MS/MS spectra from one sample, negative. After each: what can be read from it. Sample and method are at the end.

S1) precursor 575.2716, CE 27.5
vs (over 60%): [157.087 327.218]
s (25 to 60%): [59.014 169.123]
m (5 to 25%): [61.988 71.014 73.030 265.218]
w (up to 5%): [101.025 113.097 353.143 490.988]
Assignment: Tentative composition C27H43O13-.
Peak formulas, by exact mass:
59.014: C2H3O2-
71.014: C3H3O2-
73.030: C3H5O2-
157.087: C8H13O3-
169.123: C10H17O2-
265.218: C17H29O2-
327.218: C18H31O5-

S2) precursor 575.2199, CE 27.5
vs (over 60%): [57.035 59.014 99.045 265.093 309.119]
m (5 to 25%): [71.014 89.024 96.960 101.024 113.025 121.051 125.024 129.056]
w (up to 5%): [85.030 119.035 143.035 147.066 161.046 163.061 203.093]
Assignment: Candidate ion formulas, none certain: C22H39O17- (score 0.90, explains 95%). Under C22H39O17-: peaks explained: 309.119 C12H21O9-, 265.093 C10H17O8-, 203.093 C9H15O5-, 163.061 C6H11O5-, 129.056 C6H9O3-, 125.024 C6H5O3-, 121.051 C4H9O4-, 119.035 C4H7O4-, 113.025 C5H5O3-, 101.024 C4H5O3-, 99.045 C5H7O2-, 89.024 C3H5O3-, 85.030 C4H5O2-, 71.014 C3H3O2-, 59.014 C2H3O2-, 57.035 C3H5O-. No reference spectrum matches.

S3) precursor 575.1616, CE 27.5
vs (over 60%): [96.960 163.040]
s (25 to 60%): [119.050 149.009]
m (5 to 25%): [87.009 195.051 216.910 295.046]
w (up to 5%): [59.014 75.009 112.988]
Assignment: Tentative composition C24H31O16-.
Peak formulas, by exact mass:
59.014: C2H3O2-
75.009: C2H3O3-
87.009: C3H3O3-
112.988: C4HO4-
119.050: C8H7O-
149.009: C4H5O6-
163.040: C9H7O3-
195.051: C6H11O7-
295.046: C13H11O8-

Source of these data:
Species named by the depositors: Alsophila spinulosa
Mass spectrometer: Q Exactive
Study: Reference metabolome of Alsophila spinulosa, several tissues, redundant spectra removed
